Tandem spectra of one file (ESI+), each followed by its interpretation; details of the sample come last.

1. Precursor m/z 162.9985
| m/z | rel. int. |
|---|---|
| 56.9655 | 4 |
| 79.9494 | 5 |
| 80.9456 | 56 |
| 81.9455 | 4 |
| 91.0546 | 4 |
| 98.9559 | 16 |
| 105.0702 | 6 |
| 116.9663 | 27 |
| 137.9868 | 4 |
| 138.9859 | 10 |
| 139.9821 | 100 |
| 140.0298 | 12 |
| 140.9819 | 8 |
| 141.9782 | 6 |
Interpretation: Likely inorganic or metal-containing ion. A better scan would help confirm this. Confidence 0.61. tR 2.3 min.

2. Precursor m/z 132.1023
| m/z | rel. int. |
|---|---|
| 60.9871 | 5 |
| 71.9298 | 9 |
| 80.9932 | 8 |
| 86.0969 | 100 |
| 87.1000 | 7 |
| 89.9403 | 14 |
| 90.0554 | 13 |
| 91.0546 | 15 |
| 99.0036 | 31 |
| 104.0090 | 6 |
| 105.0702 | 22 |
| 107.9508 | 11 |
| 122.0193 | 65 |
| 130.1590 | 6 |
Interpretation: Likely formula C6H13NO2 ([M+H]+, ion C6H14NO2+). Much of the strong signal is not assigned to this ion. tR 2.3 min.

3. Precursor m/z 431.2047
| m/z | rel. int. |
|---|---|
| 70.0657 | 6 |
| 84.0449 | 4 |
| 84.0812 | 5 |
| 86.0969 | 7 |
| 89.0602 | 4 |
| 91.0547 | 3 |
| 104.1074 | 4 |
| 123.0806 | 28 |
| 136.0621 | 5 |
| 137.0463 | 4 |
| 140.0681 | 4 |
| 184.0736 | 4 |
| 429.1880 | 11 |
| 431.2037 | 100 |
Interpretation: Small ions: 104.1074 C5H14NO+, 91.0547 C7H7+, 89.0602 C4H9O2+, 86.0969 C5H12N+, 84.0812 C5H10N+, 84.0449 C4H6NO+, 70.0657 C4H8N+. Commonly read as 84.0812 (lysine or pipecolate immonium), 70.0657 (proline immonium), though other structures fit. tR 2.3 min.

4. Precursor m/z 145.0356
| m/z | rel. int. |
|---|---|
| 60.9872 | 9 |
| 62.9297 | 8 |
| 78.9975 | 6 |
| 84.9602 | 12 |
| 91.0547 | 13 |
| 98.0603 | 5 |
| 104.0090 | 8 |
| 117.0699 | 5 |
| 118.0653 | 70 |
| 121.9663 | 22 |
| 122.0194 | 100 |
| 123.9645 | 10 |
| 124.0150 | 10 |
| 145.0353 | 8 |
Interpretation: No confident match or formula. tR 2.3 min.

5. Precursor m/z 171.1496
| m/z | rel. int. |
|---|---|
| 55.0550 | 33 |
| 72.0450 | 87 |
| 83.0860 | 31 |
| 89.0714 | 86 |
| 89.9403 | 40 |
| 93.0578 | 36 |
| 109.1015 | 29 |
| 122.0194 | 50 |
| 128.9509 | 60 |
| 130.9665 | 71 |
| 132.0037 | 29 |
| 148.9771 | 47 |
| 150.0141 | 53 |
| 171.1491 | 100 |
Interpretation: Ion formula probably C9H19N2O+. A better scan would help confirm this. tR 2.3 min.

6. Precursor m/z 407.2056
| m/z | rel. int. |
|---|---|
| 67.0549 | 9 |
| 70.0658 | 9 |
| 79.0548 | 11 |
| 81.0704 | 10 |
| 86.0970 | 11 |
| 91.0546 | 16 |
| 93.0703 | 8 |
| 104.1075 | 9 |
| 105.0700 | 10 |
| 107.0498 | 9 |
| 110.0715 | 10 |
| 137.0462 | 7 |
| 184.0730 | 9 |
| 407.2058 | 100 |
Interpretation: Small ions: 137.0462 C5H5N4O+, 110.0715 C5H8N3+, 107.0498 C7H7O+, 105.0700 C8H9+, 104.1075 C5H14NO+, 93.0703 C7H9+, 91.0546 C7H7+, 86.0970 C5H12N+, 81.0704 C6H9+, 79.0548 C6H7+, 70.0658 C4H8N+, 67.0549 C5H7+. Commonly read as 110.0715 (histidine immonium), 104.1075 (choline), 91.0546 (benzyl or tropylium), though other structures fit. tR 2.3 min.

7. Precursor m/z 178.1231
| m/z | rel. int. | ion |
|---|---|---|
| 56.9655 | 48 |  |
| 58.0659 | 30 | C3H8N+ |
| 76.0222 | 20 |  |
| 79.0549 | 14 | C6H7+ |
| 88.0221 | 71 |  |
| 91.0547 | 62 | C7H7+ |
| 93.0702 | 13 | C7H9+ |
| 97.9918 | 15 |  |
| 105.0703 | 17 | C8H9+ |
| 117.0701 | 16 | C9H9+ |
| 119.0494 | 69 | C8H7O+ |
| 119.0856 | 14 | C9H11+ |
| 128.9509 | 12 |  |
| 178.1226 | 100 | precursor |
Interpretation: Ion formula probably C11H16NO+. A better scan would help confirm this. Confidence 0.85. tR 2.4 min.

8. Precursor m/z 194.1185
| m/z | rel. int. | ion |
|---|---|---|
| 58.0659 | 27 | C3H8N+ |
| 67.0549 | 17 | C5H7+ |
| 79.0548 | 21 | C6H7+ |
| 81.0341 | 22 | C5H5O+ |
| 81.0704 | 18 | C6H9+ |
| 89.0602 | 16 |  |
| 91.0547 | 20 | C7H7+ |
| 93.0703 | 20 | C7H9+ |
| 105.0703 | 23 | C8H9+ |
| 107.0495 | 22 | C7H7O+ |
| 113.9640 | 30 |  |
| 133.0649 | 15 | C9H9O+ |
| 135.0441 | 84 | C8H7O2+ |
| 194.1174 | 100 | precursor |
Interpretation: Ion formula probably C11H16NO2+. A better scan would help confirm this. Confidence 0.64. tR 2.4 min.

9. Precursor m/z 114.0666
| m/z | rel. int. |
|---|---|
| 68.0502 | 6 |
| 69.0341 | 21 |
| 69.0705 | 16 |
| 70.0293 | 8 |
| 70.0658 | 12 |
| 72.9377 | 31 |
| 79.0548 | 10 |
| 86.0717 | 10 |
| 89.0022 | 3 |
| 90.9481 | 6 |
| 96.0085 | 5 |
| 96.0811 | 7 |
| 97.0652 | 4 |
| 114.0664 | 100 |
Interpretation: The ion is C4H8N3O+. A better scan would help confirm this. tR 2.4 min.

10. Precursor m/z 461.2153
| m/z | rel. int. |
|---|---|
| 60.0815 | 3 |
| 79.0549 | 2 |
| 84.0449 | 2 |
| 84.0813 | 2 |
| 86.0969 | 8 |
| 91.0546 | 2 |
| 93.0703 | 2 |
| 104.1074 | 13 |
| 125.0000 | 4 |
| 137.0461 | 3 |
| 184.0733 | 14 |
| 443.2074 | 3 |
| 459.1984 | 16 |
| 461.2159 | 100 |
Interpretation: Neutral losses: H2O to 443.2074. Small ions: 137.0461 C5H5N4O+, 104.1074 C5H14NO+, 93.0703 C7H9+, 91.0546 C7H7+, 86.0969 C5H12N+, 84.0813 C5H10N+, 84.0449 C4H6NO+, 79.0549 C6H7+, 60.0815 C3H10N+. Commonly read as 104.1074 (choline), though other structures fit. Ranked ion formulas (unconfirmed): C21H29N6O6+ 0.25. tR 2.4 min.

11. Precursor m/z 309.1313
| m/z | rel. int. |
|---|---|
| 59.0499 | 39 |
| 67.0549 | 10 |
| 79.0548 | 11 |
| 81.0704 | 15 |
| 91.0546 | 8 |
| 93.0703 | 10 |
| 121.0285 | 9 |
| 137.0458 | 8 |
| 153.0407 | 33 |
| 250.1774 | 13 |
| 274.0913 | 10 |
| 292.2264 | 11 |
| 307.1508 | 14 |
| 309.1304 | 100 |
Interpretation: Small ions: 93.0703 C7H9+, 91.0546 C7H7+, 81.0704 C6H9+, 79.0548 C6H7+, 67.0549 C5H7+, 59.0499 C3H7O+. Commonly read as 91.0546 (benzyl or tropylium), though other structures fit. tR 2.4 min.

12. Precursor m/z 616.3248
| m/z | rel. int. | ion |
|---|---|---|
| 60.0815 | 14 | C3H10N+ |
| 70.0658 | 11 | C4H8N+ |
| 71.0735 | 6 |  |
| 84.0813 | 5 | C5H10N+ |
| 86.0969 | 54 | C5H12N+ |
| 98.9845 | 4 |  |
| 104.1073 | 70 | C5H14NO+ |
| 110.0716 | 5 |  |
| 120.0811 | 4 |  |
| 124.9999 | 28 | C2H6O4P+ |
| 184.0733 | 100 | C5H15NO4P+ |
| 185.0770 | 4 |  |
| 598.3145 | 8 | C30H49NO9P+ |
| 616.3237 | 8 | precursor |
Interpretation: A weak lead: LPC 22:6;O3, C30H50NO10P, [M+H]+. Confidence 0.67. tR 2.4 min.

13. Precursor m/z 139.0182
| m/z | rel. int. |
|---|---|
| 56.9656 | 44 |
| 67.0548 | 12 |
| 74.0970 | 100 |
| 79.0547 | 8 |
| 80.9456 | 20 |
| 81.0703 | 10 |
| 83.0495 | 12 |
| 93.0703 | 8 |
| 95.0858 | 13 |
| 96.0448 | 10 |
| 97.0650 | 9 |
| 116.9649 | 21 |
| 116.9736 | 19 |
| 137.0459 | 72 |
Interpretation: Likely inorganic or metal-containing ion. A better scan would help confirm this. Confidence 0.78. tR 2.4 min.

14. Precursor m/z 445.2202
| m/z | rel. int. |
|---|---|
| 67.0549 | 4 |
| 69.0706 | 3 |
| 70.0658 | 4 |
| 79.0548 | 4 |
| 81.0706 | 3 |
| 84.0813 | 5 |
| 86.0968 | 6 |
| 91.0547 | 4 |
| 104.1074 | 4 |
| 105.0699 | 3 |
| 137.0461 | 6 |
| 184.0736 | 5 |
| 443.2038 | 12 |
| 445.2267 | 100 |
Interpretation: Small ions: 137.0461 C5H5N4O+, 105.0699 C8H9+, 104.1074 C5H14NO+, 91.0547 C7H7+, 86.0968 C5H12N+, 84.0813 C5H10N+, 81.0706 C6H9+, 79.0548 C6H7+, 70.0658 C4H8N+, 69.0706 C5H9+, 67.0549 C5H7+. Commonly read as 104.1074 (choline), 91.0547 (benzyl or tropylium), 84.0813 (lysine or pipecolate immonium), though other structures fit. tR 2.4 min.

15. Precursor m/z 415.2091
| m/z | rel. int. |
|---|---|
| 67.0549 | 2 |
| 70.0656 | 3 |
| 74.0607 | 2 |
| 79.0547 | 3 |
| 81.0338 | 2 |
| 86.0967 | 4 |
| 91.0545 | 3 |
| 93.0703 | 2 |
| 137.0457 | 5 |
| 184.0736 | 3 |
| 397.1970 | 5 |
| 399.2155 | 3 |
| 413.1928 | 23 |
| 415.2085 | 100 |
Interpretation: Small ions: 93.0703 C7H9+, 91.0545 C7H7+, 86.0967 C5H12N+, 81.0338 C5H5O+, 79.0547 C6H7+, 74.0607 C3H8NO+, 70.0656 C4H8N+, 67.0549 C5H7+. Ranked ion formulas (unconfirmed): C19H31N2O8+ 0.16. tR 2.5 min.

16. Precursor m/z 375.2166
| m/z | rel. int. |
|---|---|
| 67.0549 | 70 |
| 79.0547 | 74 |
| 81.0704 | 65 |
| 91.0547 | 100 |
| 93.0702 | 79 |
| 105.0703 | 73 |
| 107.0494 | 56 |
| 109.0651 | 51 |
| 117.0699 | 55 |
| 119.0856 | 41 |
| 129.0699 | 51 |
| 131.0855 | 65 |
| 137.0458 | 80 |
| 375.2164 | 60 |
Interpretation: Small ions: 131.0855 C10H11+, 129.0699 C10H9+, 119.0856 C9H11+, 117.0699 C9H9+, 109.0651 C7H9O+, 107.0494 C7H7O+, 105.0703 C8H9+, 93.0702 C7H9+, 91.0547 C7H7+, 81.0704 C6H9+, 79.0547 C6H7+, 67.0549 C5H7+. Commonly read as 91.0547 (benzyl or tropylium), though other structures fit. tR 2.5 min.

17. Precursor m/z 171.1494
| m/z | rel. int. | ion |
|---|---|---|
| 55.0549 | 26 | C4H7+ |
| 72.0449 | 85 | C3H6NO+ |
| 83.0860 | 32 | C6H11+ |
| 89.0713 | 81 | C3H9N2O+ |
| 89.9402 | 19 |  |
| 92.0499 | 29 | C6H6N+ |
| 93.0577 | 37 | C6H7N+• |
| 122.0193 | 32 |  |
| 128.9508 | 41 |  |
| 130.9664 | 42 |  |
| 132.0036 | 20 |  |
| 148.9770 | 26 |  |
| 150.0140 | 33 |  |
| 171.1490 | 100 | precursor |
Interpretation: Likely formula C9H18N2O ([M+H]+, ion C9H19N2O+). Confidence 0.79. tR 2.5 min.

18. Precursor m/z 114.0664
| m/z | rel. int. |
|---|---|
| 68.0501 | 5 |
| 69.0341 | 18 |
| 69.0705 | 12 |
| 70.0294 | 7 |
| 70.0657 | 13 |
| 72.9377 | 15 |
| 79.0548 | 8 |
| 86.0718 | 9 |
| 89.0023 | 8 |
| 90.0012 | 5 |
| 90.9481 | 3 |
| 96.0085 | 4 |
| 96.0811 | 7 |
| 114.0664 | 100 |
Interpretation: The ion is C4H8N3O+. A better scan would help confirm this. tR 2.6 min.

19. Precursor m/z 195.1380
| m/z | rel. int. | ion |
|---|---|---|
| 67.0548 | 60 | C5H7+ |
| 79.0548 | 43 | C6H7+ |
| 81.0340 | 35 | C5H5O+ |
| 81.0704 | 84 | C6H9+ |
| 91.0546 | 42 | C7H7+ |
| 93.0702 | 59 | C7H9+ |
| 95.0859 | 47 | C7H11+ |
| 107.0858 | 34 | C8H11+ |
| 113.9639 | 68 |  |
| 125.9642 | 31 |  |
| 133.1012 | 32 | C10H13+ |
| 135.0441 | 100 |  |
| 135.1167 | 31 | C10H15+ |
| 162.0548 | 36 |  |
Interpretation: The ion is C12H19O2+. Confidence 1.00. tR 2.6 min.

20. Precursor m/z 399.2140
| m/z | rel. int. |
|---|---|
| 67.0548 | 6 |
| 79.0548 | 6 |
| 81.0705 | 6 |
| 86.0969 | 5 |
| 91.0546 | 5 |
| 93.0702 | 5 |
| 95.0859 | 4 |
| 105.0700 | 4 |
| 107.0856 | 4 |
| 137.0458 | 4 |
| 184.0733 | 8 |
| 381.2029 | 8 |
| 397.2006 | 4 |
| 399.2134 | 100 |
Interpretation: Small ions: 107.0856 C8H11+, 105.0700 C8H9+, 95.0859 C7H11+, 93.0702 C7H9+, 91.0546 C7H7+, 86.0969 C5H12N+, 81.0705 C6H9+, 79.0548 C6H7+, 67.0548 C5H7+. Commonly read as 91.0546 (benzyl or tropylium), though other structures fit. Ranked ion formulas (unconfirmed): C19H31N2O7+ 0.11. tR 2.6 min.

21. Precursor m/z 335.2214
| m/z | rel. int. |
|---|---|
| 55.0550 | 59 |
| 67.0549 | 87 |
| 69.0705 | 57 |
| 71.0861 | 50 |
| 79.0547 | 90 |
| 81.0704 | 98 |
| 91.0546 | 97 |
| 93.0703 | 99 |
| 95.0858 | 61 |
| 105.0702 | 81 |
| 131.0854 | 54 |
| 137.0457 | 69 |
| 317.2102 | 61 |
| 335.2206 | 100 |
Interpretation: Small ions: 131.0854 C10H11+, 105.0702 C8H9+, 95.0858 C7H11+, 93.0703 C7H9+, 91.0546 C7H7+, 81.0704 C6H9+, 79.0547 C6H7+, 71.0861 C5H11+, 69.0705 C5H9+, 67.0549 C5H7+, 55.0550 C4H7+. Commonly read as 91.0546 (benzyl or tropylium), though other structures fit. tR 2.6 min.

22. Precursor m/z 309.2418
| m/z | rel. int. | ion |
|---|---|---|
| 55.0550 | 42 | C4H7+ |
| 67.0549 | 77 | C5H7+ |
| 69.0705 | 33 | C5H9+ |
| 71.0861 | 42 | C5H11+ |
| 79.0548 | 58 | C6H7+ |
| 81.0704 | 70 | C6H9+ |
| 91.0547 | 36 | C7H7+ |
| 93.0703 | 55 | C7H9+ |
| 95.0859 | 45 | C7H11+ |
| 99.0808 | 39 | C6H11O+ |
| 107.0858 | 38 | C8H11+ |
| 109.1015 | 28 | C8H13+ |
| 151.1118 | 27 | C10H15O+ |
| 277.2156 | 100 | C18H29O2+ |
Interpretation: A weak lead: FA 18:3;O methyl ester, C19H32O3, [M+H]+. Confidence 0.62. tR 2.7 min.

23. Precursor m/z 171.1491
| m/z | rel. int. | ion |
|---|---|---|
| 55.0550 | 29 | C4H7+ |
| 57.0706 | 23 | C4H9+ |
| 69.0705 | 18 | C5H9+ |
| 72.0450 | 90 | C3H6NO+ |
| 83.0860 | 33 | C6H11+ |
| 88.0762 | 45 | C4H10NO+ |
| 89.0714 | 82 | C3H9N2O+ |
| 92.0499 | 27 | C6H6N+ |
| 93.0578 | 34 | C6H7N+• |
| 102.0917 | 21 | C5H12NO+ |
| 128.9509 | 28 |  |
| 130.9665 | 20 |  |
| 150.0142 | 19 |  |
| 171.1494 | 100 | precursor |
Interpretation: Likely formula C9H18N2O ([M+H]+, ion C9H19N2O+). Confidence 0.88. tR 2.7 min.

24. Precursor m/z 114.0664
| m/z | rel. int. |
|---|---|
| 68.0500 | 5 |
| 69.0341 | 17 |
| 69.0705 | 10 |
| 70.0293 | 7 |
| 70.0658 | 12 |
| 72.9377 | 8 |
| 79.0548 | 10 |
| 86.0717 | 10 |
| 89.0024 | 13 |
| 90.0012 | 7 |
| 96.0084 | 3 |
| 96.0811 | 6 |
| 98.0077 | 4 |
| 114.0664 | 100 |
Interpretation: Likely formula C4H7N3O ([M+H]+, ion C4H8N3O+). tR 2.7 min.

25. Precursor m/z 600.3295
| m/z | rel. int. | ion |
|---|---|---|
| 57.0706 | 4 |  |
| 60.0815 | 14 | C3H10N+ |
| 70.0658 | 4 |  |
| 71.0735 | 7 |  |
| 86.0969 | 51 | C5H12N+ |
| 98.9845 | 11 | H4O4P+ |
| 104.1073 | 73 | C5H14NO+ |
| 124.9999 | 30 | C2H6O4P+ |
| 155.0105 | 5 | C3H8O5P+ |
| 184.0733 | 100 | C5H15NO4P+ |
| 185.0767 | 5 |  |
| 341.3045 | 12 | C21H41O3+ |
| 582.3175 | 4 |  |
| 600.3290 | 8 | precursor |
Interpretation: Likely formula C30H50NO9P ([M+H]+, ion C30H51NO9P+). Likely class: Glycerophospholipids. Confidence 0.73. tR 2.7 min.

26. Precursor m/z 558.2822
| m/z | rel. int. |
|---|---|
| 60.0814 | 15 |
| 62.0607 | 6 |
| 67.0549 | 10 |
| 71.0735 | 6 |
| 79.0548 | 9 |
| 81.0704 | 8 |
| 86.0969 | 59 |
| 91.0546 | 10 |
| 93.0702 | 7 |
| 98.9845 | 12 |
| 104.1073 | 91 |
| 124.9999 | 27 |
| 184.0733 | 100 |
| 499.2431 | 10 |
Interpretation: Small ions: 104.1073 C5H14NO+, 93.0702 C7H9+, 91.0546 C7H7+, 86.0969 C5H12N+, 81.0704 C6H9+, 79.0548 C6H7+, 67.0549 C5H7+, 62.0607 C2H8NO+, 60.0814 C3H10N+. Commonly read as 104.1073 (choline), though other structures fit. tR 2.8 min.

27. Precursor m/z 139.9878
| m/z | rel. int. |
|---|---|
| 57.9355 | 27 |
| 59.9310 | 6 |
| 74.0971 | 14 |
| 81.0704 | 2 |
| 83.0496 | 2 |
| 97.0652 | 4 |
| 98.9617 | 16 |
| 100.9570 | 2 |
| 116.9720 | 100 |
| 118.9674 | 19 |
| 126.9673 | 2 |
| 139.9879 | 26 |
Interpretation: Likely inorganic or metal-containing ion. Confidence 0.80. tR 2.9 min.

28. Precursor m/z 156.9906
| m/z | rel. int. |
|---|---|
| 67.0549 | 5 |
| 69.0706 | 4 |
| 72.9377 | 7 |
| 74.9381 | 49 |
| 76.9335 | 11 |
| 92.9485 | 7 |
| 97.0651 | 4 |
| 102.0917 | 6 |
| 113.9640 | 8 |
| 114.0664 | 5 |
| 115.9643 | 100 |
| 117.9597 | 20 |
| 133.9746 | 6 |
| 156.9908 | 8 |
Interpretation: Likely inorganic or metal-containing ion. A better scan would help confirm this. Confidence 0.78. tR 3.0 min.

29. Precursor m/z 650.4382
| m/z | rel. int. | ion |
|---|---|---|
| 60.0815 | 7 | C3H10N+ |
| 71.0735 | 3 |  |
| 86.0969 | 33 | C5H12N+ |
| 98.9845 | 3 |  |
| 104.1073 | 3 |  |
| 124.9999 | 21 | C2H6O4P+ |
| 184.0733 | 100 | C5H15NO4P+ |
| 185.0769 | 5 |  |
| 650.4406 | 3 | precursor |
Interpretation: Likely the lipid PC 25:1;O (C33H65NO9P, [M]+). Confidence 0.70. tR 3.0 min.

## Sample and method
MS platform: Q Exactive
Study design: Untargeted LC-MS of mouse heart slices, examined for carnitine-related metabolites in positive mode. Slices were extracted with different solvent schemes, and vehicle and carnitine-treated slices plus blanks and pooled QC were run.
Sample metadata: run type: pooled QC; method: C8 column, positive mode, Q Exactive
Study: Carnitine Heart Slices Positive Mode 452019
